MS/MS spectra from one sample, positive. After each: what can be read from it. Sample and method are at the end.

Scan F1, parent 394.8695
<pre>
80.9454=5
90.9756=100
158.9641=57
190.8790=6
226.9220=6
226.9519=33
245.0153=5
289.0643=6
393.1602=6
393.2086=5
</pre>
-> Reads as inorganic or metal-containing ion. Observed at 10.0 min.

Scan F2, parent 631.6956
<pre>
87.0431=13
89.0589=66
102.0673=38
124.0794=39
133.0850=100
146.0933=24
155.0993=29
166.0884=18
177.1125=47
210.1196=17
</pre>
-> Small ions: 89.0589 C4H9O2+, 87.0431 C4H7O2+. Possible markers: 89.0589 (polyethylene glycol unit). Observed at 4.3 min.

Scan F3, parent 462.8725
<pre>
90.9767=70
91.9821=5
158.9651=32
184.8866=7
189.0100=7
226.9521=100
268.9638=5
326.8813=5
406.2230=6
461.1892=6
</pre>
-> Likely salt cluster ion: C7H11O8Cl2Na4K2+. Observed at 9.6 min.

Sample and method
Species: Homo sapiens
Acquired on: impact
Extract: ethanol-water (9:1)
Clinical group: healthy
Time: day 6
Material: feces
Method: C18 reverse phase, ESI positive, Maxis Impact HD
Project: Malawi Legume Study
